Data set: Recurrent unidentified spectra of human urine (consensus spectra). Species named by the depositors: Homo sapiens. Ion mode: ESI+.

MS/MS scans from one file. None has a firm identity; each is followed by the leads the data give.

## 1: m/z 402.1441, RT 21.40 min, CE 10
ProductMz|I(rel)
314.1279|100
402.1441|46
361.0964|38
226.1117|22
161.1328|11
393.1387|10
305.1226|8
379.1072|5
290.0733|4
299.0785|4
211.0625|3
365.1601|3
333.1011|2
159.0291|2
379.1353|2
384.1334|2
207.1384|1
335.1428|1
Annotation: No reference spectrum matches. No formula scored well. Losses from the precursor: C6H8O6 to 226.1117. Fragments with one fitting formula: 161.1328 C12H17+.

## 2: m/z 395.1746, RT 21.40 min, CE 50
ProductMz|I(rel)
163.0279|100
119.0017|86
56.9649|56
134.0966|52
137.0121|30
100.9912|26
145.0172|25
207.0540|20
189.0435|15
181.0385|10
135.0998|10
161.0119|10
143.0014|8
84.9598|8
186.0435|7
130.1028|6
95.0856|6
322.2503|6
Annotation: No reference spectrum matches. No formula scored well. Fragments with one fitting formula: 134.0966 C9H12N+, 95.0856 C7H11+.

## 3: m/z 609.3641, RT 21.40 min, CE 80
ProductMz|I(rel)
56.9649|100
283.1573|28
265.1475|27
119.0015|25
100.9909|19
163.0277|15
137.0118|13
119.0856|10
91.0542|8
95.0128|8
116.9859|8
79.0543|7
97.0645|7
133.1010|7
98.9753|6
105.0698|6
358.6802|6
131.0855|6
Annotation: Ion formula probably C33H53O10+. This scan alone may not settle the call. Much of the strong signal is not assigned to this ion.

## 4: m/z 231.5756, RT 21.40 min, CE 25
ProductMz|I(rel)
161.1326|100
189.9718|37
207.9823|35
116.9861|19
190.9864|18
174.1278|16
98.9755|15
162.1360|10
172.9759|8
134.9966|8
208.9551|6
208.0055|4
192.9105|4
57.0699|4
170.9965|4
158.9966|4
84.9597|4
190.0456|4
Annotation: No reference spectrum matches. No formula scored well.

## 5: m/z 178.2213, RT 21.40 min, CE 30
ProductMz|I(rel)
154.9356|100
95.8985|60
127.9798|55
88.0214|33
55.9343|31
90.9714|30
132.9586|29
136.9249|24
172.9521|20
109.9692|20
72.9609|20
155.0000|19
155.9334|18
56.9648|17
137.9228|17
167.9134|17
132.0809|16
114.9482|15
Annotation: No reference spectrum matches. No formula scored well.

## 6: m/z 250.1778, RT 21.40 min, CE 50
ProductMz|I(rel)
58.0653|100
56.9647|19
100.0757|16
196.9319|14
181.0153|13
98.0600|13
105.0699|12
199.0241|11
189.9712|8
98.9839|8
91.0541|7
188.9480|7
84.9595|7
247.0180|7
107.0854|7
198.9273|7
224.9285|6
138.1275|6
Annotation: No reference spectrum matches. No formula scored well. Fragments with one fitting formula: 138.1275 C9H16N+, 100.0757 C5H10NO+, 98.0600 C5H8NO+, 58.0653 C3H8N+.

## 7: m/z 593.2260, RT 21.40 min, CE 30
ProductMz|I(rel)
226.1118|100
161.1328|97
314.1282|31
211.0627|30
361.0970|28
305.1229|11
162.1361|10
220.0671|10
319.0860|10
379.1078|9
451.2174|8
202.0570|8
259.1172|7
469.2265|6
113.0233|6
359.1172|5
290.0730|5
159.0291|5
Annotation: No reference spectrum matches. No formula scored well. Fragments with one fitting formula: 161.1328 C12H17+, 159.0291 C6H7O5+, 113.0233 C5H5O3+.

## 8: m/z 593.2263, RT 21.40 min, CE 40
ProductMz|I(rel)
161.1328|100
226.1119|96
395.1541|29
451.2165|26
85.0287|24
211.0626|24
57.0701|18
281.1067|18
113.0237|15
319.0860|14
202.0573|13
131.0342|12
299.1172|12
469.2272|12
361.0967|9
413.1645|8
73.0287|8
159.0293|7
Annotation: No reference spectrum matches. No formula scored well. Fragments with one fitting formula: 161.1328 C12H17+, 159.0293 C6H7O5+, 131.0342 C5H7O4+, 113.0237 C5H5O3+, 85.0287 C4H5O2+, 73.0287 C3H5O2+, 57.0701 C4H9+.

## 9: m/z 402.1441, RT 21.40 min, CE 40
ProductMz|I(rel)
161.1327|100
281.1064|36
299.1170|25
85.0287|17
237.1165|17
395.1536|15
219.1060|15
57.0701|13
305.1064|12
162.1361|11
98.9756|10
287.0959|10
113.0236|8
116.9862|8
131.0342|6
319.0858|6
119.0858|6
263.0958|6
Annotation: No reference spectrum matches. No formula scored well. Fragments with one fitting formula: 161.1327 C12H17+, 131.0342 C5H7O4+, 119.0858 C9H11+, 113.0236 C5H5O3+, 85.0287 C4H5O2+, 57.0701 C4H9+.

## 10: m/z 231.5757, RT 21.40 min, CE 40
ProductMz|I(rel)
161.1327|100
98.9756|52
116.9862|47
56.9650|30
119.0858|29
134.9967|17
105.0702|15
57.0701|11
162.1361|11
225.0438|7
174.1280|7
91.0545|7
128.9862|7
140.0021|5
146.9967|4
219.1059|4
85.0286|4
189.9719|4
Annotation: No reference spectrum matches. No formula scored well.

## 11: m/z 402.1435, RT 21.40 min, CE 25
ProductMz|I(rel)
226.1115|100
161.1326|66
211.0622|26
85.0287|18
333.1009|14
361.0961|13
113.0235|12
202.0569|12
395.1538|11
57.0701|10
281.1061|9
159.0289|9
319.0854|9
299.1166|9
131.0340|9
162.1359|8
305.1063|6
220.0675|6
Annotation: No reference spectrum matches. Tentative formulas, best first: C14H28NO10S+, score 0.17. Losses from the precursor: C6H8O6 to 226.1115. Fragments with one fitting formula: 161.1326 C12H17+, 159.0289 C6H7O5+, 131.0340 C5H7O4+, 113.0235 C5H5O3+, 85.0287 C4H5O2+, 57.0701 C4H9+.

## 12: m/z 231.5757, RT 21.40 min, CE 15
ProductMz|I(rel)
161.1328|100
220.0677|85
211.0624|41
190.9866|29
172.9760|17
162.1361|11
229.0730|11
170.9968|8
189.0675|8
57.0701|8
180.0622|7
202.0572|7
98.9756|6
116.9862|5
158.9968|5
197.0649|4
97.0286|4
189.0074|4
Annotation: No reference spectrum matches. No formula scored well.

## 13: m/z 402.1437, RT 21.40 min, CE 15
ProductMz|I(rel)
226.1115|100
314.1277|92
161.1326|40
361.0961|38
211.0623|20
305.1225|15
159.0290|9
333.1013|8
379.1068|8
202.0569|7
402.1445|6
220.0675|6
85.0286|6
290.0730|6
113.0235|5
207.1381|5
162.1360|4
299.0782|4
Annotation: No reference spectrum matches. No formula scored well. Losses from the precursor: C6H8O6 to 226.1115. Fragments with one fitting formula: 161.1326 C12H17+, 159.0290 C6H7O5+, 85.0286 C4H5O2+.

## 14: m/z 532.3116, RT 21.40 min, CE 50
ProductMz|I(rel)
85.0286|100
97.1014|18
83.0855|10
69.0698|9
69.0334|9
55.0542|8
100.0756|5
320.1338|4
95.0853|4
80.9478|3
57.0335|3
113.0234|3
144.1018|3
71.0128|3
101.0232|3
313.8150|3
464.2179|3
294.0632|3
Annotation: Ion formula probably C26H46NO10+. This scan alone may not settle the call. Estimated probability 0.72.
Fragment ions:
  55.0542 C4H7+
  69.0334 C4H5O+
  69.0698 C5H9+
  83.0855 C6H11+
  85.0286 C4H5O2+
  97.1014 C7H13+
  100.0756 C5H10NO+
  320.1338 C13H22NO8+

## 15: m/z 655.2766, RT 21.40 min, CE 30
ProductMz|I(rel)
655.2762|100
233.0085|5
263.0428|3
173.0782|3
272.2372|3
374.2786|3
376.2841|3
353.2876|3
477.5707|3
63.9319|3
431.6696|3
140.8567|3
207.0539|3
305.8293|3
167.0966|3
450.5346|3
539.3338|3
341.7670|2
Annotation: Ion formula probably C36H39N4O8+. This scan alone may not settle the call.

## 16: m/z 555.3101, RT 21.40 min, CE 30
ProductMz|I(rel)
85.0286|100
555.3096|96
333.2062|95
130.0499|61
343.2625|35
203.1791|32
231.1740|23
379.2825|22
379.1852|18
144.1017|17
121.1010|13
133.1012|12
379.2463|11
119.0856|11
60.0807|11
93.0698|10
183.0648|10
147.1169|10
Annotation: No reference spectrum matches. No formula scored well. Fragments with one fitting formula: 147.1169 C11H15+, 144.1017 C7H14NO2+, 133.1012 C10H13+, 130.0499 C5H8NO3+, 121.1010 C9H13+, 119.0856 C9H11+, 93.0698 C7H9+, 85.0286 C4H5O2+, 60.0807 C3H10N+. Often a marker: 85.0286 (the acylcarnitine marker); isomers are possible.

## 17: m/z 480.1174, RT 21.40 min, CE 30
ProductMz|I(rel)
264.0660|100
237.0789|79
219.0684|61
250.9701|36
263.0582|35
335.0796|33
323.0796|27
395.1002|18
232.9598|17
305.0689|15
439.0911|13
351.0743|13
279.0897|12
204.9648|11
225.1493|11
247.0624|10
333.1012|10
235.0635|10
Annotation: Likely iron adduct ion: FeC17H30NO11+. Estimated probability 0.78.

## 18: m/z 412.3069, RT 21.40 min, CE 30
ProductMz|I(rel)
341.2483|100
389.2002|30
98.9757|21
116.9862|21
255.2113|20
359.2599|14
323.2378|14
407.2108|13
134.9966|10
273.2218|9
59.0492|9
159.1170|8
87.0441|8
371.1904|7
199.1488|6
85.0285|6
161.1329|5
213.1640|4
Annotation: Likely formula C23H38O5 ([M+NH4]+, ion C23H42NO5+).

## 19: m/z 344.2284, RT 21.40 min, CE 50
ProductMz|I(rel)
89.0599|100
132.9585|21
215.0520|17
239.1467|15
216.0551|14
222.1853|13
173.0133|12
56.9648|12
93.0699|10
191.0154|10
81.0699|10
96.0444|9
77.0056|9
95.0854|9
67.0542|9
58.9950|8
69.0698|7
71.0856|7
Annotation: [M+NH4]+ of C14H30O8; best candidate, uncertain: heptaethylene glycol, OCCOCCOCCOCCOCCOCCOCCO. Estimated probability 0.62.
Possible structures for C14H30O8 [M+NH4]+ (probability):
  heptaethylene glycol, OCCOCCOCCOCCOCCOCCOCCO: 0.62
  2-(1,2,12-trihydroperoxydodecan-2-yloxy)ethanol, OCCOC(CCCCCCCCCCOO)(COO)OO: 0.05
  2-(1,1,12-trihydroperoxydodecoxy)ethanol, OCCOC(CCCCCCCCCCCOO)(OO)OO: 0.05
  something else: 0.28
Fragment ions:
  67.0542 C5H7+
  69.0698 C5H9+
  71.0856 C5H11+
  81.0699 C6H9+
  89.0599 C4H9O2+
  93.0699 C7H9+
  95.0854 C7H11+

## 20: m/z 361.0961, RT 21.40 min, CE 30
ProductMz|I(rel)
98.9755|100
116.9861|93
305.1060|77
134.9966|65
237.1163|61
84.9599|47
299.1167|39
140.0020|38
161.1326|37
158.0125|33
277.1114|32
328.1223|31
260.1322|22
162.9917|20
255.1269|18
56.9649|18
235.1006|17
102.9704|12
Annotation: Likely calcium adduct ion: CaC17H21O6+. Estimated probability 0.58.

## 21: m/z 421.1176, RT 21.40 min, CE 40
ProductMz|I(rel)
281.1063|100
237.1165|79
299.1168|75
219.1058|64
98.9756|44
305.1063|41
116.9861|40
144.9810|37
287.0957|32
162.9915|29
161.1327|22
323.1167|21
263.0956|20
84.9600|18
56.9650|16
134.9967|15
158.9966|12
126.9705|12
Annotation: Likely calcium adduct ion: CaC16H28NO7Cl+. Estimated probability 0.56.

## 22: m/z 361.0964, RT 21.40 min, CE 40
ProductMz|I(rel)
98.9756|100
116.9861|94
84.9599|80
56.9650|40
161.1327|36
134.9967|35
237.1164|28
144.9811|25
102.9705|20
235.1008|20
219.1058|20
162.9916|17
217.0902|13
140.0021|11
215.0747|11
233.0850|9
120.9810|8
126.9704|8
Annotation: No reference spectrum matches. No formula scored well. Fragments with one fitting formula: 161.1327 C12H17+.

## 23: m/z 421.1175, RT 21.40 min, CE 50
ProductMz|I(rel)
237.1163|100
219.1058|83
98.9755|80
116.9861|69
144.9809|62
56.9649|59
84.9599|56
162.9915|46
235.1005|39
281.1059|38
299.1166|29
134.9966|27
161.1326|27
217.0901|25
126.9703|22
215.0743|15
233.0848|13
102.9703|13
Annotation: Likely calcium adduct ion: CaC16H28NO7Cl+. Estimated probability 0.56.

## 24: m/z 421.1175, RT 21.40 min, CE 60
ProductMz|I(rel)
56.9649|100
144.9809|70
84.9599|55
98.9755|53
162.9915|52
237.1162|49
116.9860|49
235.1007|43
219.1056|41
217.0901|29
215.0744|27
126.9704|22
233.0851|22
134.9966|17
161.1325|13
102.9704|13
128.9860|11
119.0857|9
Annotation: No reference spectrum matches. No formula scored well. Fragments with one fitting formula: 161.1325 C12H17+, 119.0857 C9H11+.

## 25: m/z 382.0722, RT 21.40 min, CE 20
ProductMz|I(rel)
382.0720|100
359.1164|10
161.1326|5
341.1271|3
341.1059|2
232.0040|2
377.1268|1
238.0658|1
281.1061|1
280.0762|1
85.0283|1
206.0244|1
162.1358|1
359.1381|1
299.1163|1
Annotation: The ion is C18H17NNaO5S+. This ion alone may not settle the call.
